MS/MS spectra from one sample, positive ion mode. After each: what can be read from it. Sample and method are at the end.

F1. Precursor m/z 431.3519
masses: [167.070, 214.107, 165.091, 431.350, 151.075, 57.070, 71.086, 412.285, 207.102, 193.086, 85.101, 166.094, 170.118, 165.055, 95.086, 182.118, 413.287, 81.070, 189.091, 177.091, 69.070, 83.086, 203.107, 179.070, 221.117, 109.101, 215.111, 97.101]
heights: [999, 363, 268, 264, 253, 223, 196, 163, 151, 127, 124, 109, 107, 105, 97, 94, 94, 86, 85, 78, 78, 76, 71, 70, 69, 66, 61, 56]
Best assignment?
Ion C28H47O3+, likely [M+H]+ of C28H46O3; structure open. This scan alone may not settle the call. Estimated probability 0.71. tR 606 s.
Peaks:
- 57.070: C4H9+
- 69.070: C5H9+
- 71.086: C5H11+
- 81.070: C6H9+
- 83.086: C6H11+
- 85.101: C6H13+
- 95.086: C7H11+
- 97.101: C7H13+
- 109.101: C8H13+
- 151.075: C9H11O2+
- 165.055: C9H9O3+
- 165.091: C10H13O2+
- 167.070: C9H11O3+
- 177.091: C11H13O2+
- 179.070: C10H11O3+
- 189.091: C12H13O2+
- 193.086: C11H13O3+
- 203.107: C13H15O2+
- 207.102: C12H15O3+
- 221.117: C13H17O3+
- 431.350: C28H47O3+ precursor
Chance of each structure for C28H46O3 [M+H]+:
- 23% CC(=CCC1=C(O)C(C)=C(C)C(=O)C1=O)CCCC(C)CCCC(C)CCCC(C)C
- 17% CC1=C(C)C2=C(CCC(C)(CCCC(C)CCCC(C)CCCC(C)C)O2)C(=O)C1=O
- 3% 2-hexadecyl-2,7,8-trimethyl-3,4-dihydrochromene-5,6-dione, CCCCCCCCCCCCCCCCC1(C)CCC2=C(O1)C(C)=C(C)C(=O)C2=O
- 57% none of these

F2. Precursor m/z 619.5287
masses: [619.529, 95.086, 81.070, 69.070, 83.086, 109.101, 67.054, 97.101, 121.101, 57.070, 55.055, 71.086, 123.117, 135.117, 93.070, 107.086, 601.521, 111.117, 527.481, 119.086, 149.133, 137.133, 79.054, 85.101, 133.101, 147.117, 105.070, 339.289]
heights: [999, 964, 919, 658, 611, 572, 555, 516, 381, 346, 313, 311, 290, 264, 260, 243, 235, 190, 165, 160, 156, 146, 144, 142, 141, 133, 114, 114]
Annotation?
Ion formula probably C39H71O5+. Estimated probability 0.82. tR 606 s.
Peaks:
- 55.055: C4H7+
- 57.070: C4H9+
- 67.054: C5H7+
- 69.070: C5H9+
- 71.086: C5H11+
- 79.054: C6H7+
- 81.070: C6H9+
- 83.086: C6H11+
- 85.101: C6H13+
- 93.070: C7H9+
- 95.086: C7H11+
- 97.101: C7H13+
- 105.070: C8H9+
- 107.086: C8H11+
- 109.101: C8H13+
- 111.117: C8H15+
- 119.086: C9H11+
- 121.101: C9H13+
- 123.117: C9H15+
- 133.101: C10H13+
- 135.117: C10H15+
- 137.133: C10H17+
- 147.117: C11H15+
- 149.133: C11H17+
- 339.289: C21H39O3+
- 527.481: C36H63O2+ (loss of C3H8O3)
- 601.521: C39H69O4+ (loss of H2O)
- 619.529: C39H71O5+ precursor

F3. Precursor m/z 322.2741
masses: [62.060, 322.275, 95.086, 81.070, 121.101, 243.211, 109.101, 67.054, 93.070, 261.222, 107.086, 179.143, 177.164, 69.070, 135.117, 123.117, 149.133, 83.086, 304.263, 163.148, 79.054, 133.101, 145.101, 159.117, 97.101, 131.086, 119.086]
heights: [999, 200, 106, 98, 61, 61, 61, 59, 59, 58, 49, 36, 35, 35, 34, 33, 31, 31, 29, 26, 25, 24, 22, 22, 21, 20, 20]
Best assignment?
Tentatively the lipid NAE 18:3 (C20H35NO2, [M+H]+). Estimated probability 0.97. tR 607 s.
Peaks:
- 62.060: C2H8NO+
- 67.054: C5H7+
- 81.070: C6H9+
- 93.070: C7H9+
- 95.086: C7H11+
- 107.086: C8H11+
- 109.101: C8H13+
- 121.101: C9H13+
- 243.211: C18H27+ (loss of C2H9NO2)
- 261.222: C18H29O+ (loss of C2H7NO)
- 322.275: C20H36NO2+ precursor

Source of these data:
Species: Alternaria
Instrument: Q Exactive
Method: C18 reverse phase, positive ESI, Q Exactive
Material: fungal culture extract
Time: 3 weeks
Extract: ethyl acetate
Data set: Chemical and Genetic Fungal Diversity
Keywords: LCMS, ALTERNARIA
